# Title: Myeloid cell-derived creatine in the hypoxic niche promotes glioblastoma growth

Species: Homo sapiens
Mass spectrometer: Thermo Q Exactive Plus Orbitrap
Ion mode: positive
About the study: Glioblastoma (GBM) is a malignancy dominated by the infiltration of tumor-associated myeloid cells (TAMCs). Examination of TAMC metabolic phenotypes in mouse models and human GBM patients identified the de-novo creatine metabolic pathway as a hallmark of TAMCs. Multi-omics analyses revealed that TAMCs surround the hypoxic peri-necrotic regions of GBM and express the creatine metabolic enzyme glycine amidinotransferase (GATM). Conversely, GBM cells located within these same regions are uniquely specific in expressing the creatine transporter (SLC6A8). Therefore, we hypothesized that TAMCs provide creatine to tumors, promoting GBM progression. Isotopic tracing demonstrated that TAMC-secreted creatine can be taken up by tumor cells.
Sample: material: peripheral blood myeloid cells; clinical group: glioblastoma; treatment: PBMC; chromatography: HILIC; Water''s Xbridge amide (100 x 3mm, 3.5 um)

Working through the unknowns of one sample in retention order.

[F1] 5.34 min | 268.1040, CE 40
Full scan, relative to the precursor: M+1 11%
136.0617 999 C5H6N5+
Assignment: Ion formula C10H14N5O4+; adduct and structure open. This scan alone may not settle the call.
Ranked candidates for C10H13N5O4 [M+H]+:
2-(hydroxymethyl)-5-(2-imino-1H-purin-9-yl)oxolane-3,4-diol, N=c1nc2c(c[nH]1)ncn2C1OC(CO)C(O)C1O, p=19%
Adenosine, Nc1ncnc2c1ncn2C1OC(CO)C(O)C1O, p=6%
Nc1nncc2c1ncn2C1OC(CO)C(O)C1O, p=4%
2-(6-aminopurin-9-yl)oxane-3,4,5-triol, Nc1ncnc2c1ncn2C1OCC(O)C(O)C1O, p=4%
not listed, p=67%

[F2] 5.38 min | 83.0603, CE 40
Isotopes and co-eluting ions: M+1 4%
50.6283 238
56.0496 999 C3H6N+ (loss of HCN)
73.0830 296
Assignment: Ion formula C4H7N2+; adduct and structure open. This scan alone may not settle the call.
Ranked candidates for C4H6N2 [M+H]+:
Fomepizole, Cc1cn[nH]c1, p=14%
1-Methylimidazole, Cn1ccnc1, p=4%
not listed, p=82%

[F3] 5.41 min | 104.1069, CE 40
58.0654 341 C3H8N+ (loss of C2H6O)
60.0809 175 C3H10N+ (loss of C2H4O)
69.0332 22
86.0599 36
87.0439 154
104.1069 999 precursor
Assignment: Tentatively Choline, C[N+](C)(C)CCO (C5H14NO, [M]+). Likely class: Organonitrogen compounds. The spectrum may be mixed.
Ranked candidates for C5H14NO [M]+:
Choline, C[N+](C)(C)CCO, p=59%
not listed, p=41%

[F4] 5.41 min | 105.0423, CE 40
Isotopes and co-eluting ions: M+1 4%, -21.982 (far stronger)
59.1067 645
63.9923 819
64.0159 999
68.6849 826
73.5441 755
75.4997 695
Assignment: Ion formula C4H6N2Na+; adduct and structure open. This ion alone may not settle the call. Much of the strong signal is not assigned to this ion.

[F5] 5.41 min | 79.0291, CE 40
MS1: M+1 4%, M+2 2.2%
52.0185 999 C3H2N+ (loss of HCN)
55.2798 34
59.5494 31
62.0411 34
67.6370 34
71.6940 45
79.0288 79 precursor
Assignment: Ion C4H3N2+, likely [M+H]+ of C4H2N2; structure open. This scan alone may not settle the call.
Ranked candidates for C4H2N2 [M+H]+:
fumaronitrile, N#CC=CC#N, p=16%
not listed, p=84%

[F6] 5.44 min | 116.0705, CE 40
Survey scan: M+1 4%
70.0651 999 C4H8N+ (loss of CH2O2)
116.0705 293 precursor
Assignment: Tentatively Proline, O=C(O)C1CCCN1 (C5H9NO2, [M+H]+). Likely class: Carboxylic acids and derivatives.
Ranked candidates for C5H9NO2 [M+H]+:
Proline, O=C(O)C1CCCN1, p=61%
not listed, p=39%

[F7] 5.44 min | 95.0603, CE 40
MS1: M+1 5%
54.0342 999 C3H4N+ (loss of C2H3N)
70.3543 45
73.0981 70
73.1760 46
Assignment: Ion formula C5H7N2+; adduct and structure open. This scan alone may not settle the call.

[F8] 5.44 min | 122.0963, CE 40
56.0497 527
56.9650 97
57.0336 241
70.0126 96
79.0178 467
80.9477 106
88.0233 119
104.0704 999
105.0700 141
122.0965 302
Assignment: Ion formula C8H12N+; adduct and structure open. Much of the strong signal is not assigned to this ion. The spectrum may be mixed.

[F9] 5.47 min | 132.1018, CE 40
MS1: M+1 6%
69.0699 65 C5H9+ (loss of CH5NO2)
86.0963 999 C5H12N+ (loss of CH2O2)
Assignment: Tentatively Isoleucine, CCC(C)C(N)C(=O)O or a related isomer (C6H13NO2, [M+H]+). Likely class: Carboxylic acids and derivatives.
Ranked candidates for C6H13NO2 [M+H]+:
Isoleucine, CCC(C)C(N)C(=O)O, p=26%
Leucine, CC(C)CC(N)C(=O)O, p=9%
Norleucine, CCCCC(N)C(=O)O, p=3%
not listed, p=62%

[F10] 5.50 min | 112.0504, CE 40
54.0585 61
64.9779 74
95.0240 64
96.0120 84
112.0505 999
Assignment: Ion formula probably C4H6N3O+.

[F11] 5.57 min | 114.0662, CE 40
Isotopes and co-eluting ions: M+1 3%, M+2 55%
52.9241 7
57.0568 6
60.0188 6
86.0712 159 C3H8N3+ (loss of CO)
114.0661 999 precursor
Assignment: Ion C4H8N3O+, likely [M+H]+ of C4H7N3O; structure open.
Ranked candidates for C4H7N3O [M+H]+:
Creatinine, CN1CC(=O)NC1=N, p=11%
not listed, p=89%

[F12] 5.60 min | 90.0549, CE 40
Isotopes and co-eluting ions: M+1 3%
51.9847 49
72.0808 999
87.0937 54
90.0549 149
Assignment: Ion formula probably C3H8NO2+. Much of the strong signal is not assigned to this ion.

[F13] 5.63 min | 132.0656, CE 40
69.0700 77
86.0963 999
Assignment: Ion formula probably C5H10NO3+. The call may need more than this one scan. Much of the strong signal is not assigned to this ion. The spectrum may be mixed.

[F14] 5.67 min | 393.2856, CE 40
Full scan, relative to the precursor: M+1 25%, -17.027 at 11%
57.0701 47 C4H9+
209.1282 70 C11H17N2O2+
292.2018 68 C16H26N3O2+
293.1856 126 C16H25N2O3+
302.1858 213
358.2469 31
376.2590 999 C21H34N3O3+ (loss of NH3)
Assignment: Tentatively CC(C)(C)C(=O)Nc1cc(NC(=O)C(C)(C)C)cc(NC(=O)C(C)(C)C)c1 (C21H33N3O3, [M+NH4]+). Likely class: Benzene and substituted derivatives.
Ranked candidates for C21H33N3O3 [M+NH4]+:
CC(C)(C)C(=O)Nc1cc(NC(=O)C(C)(C)C)cc(NC(=O)C(C)(C)C)c1, p=65%
N-[3,5-bis(2-methylbutanoylamino)phenyl]-2-methylbutanamide, CCC(C)C(=O)Nc1cc(NC(=O)C(C)CC)cc(NC(=O)C(C)CC)c1, p=5%
not listed, p=30%

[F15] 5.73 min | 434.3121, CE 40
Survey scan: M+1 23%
59.0606 999 C2H7N2+
112.8955 30
Assignment: Ion formula probably C23H40N5O3+. This ion alone may not settle the call.

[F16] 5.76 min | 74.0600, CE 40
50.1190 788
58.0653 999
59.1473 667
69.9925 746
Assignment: Ion formula C3H8NO+; adduct and structure open. This scan alone may not settle the call. Much of the strong signal is not assigned to this ion. The spectrum may be mixed.

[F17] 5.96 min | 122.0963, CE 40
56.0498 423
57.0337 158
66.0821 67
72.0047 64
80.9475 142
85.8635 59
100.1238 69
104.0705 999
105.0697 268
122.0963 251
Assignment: Ion formula C8H12N+; adduct and structure open. The spectrum may be mixed.

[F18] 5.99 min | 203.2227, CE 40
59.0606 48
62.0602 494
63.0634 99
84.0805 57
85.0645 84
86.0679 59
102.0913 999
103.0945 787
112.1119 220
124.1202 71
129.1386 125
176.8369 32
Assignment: Ion formula C10H27N4+; adduct and structure open. The spectrum may be mixed.

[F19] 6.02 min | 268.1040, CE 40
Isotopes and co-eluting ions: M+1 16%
136.0618 999 C5H6N5+
Assignment: Ion formula C10H14N5O4+; adduct and structure open.
Ranked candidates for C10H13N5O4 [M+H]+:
2-(hydroxymethyl)-5-(2-imino-1H-purin-9-yl)oxolane-3,4-diol, N=c1nc2c(c[nH]1)ncn2C1OC(CO)C(O)C1O, p=14%
Adenosine, Nc1ncnc2c1ncn2C1OC(CO)C(O)C1O, p=9%
2-(6-aminopurin-9-yl)oxane-3,4,5-triol, Nc1ncnc2c1ncn2C1OCC(O)C(O)C1O, p=4%
Nc1nncc2c1ncn2C1OC(CO)C(O)C1O, p=4%
not listed, p=69%

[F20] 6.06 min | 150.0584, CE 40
56.0496 782 C3H6N+ (loss of C2H6O2S)
61.0107 386 C2H5S+ (loss of C3H7NO2)
91.0539 888
104.0526 999 C4H10NS+ (loss of CH2O2)
133.0315 645 C5H9O2S+ (loss of NH3)
Assignment: Tentatively Methionine, CSCCC(N)C(=O)O or a related isomer (C5H11NO2S, [M+H]+). Likely class: Carboxylic acids and derivatives.
Ranked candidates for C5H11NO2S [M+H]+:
Methionine, CSCCC(N)C(=O)O, p=48%
not listed, p=52%

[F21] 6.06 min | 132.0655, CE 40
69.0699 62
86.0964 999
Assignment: Ion formula probably C5H10NO3+. The call may need more than this one scan. Much of the strong signal is not assigned to this ion. The spectrum may be mixed.

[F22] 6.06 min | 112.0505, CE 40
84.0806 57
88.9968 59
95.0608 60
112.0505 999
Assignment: Ion formula probably C4H6N3O+.

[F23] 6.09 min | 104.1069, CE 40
58.0654 636 C3H8N+ (loss of C2H6O)
60.0809 138 C3H10N+ (loss of C2H4O)
67.0298 30
69.0336 87
86.0600 121
87.0441 329
104.1069 999 precursor
Assignment: Tentatively Choline, C[N+](C)(C)CCO (C5H14NO, [M]+). Likely class: Organonitrogen compounds. The spectrum may be mixed.
Ranked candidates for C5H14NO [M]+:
Choline, C[N+](C)(C)CCO, p=59%
not listed, p=41%

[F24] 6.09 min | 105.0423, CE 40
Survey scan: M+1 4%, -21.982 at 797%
64.0159 999 C2H3NNa+ (loss of C2H3N)
71.2088 576
Assignment: Ion formula C4H6N2Na+; adduct and structure open. This ion alone may not settle the call.

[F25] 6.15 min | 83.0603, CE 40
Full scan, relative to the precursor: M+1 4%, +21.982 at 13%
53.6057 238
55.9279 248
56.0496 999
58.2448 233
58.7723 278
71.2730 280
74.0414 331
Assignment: Ion C4H7N2+, likely [M+H]+ of C4H6N2; structure open. Much of the strong signal is not assigned to this ion.

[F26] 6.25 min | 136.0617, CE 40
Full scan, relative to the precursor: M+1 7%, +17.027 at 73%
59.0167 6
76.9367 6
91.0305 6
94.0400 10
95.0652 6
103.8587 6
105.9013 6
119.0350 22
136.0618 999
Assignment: Ion formula C5H6N5+; adduct and structure open.

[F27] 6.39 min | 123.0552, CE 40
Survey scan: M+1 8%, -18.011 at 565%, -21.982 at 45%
62.0804 15
78.9555 55
80.0493 95 C5H6N+ (loss of HNCO)
96.0441 20 C5H6NO+ (loss of HCN)
105.0747 16
123.0551 999 precursor
Assignment: Tentatively Isonicotinamide, NC(=O)c1ccncc1 or a related isomer (C6H6N2O, [M+H]+).
Ranked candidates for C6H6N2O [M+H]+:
Nicotinamide, NC(=O)c1cccnc1, p=30%
Isonicotinamide, NC(=O)c1ccncc1, p=30%
not listed, p=40%

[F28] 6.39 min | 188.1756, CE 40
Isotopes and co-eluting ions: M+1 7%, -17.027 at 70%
72.0808 999 C4H10N+
100.0756 917 C5H10NO+ (loss of C4H12N2)
117.1020 39
171.1491 122 C9H19N2O+ (loss of NH3)
Assignment: Likely N1-Acetylspermidine, CC(=O)NCCCNCCCCN or a close isomer (C9H21N3O, [M+H]+). Likely class: Carboximidic acids and derivatives.
Ranked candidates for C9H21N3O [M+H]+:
N1-Acetylspermidine, CC(=O)NCCCNCCCCN, p=35%
not listed, p=65%

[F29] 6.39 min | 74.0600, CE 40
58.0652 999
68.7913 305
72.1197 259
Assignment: Ion formula C3H8NO+; adduct and structure open. This scan alone may not settle the call.
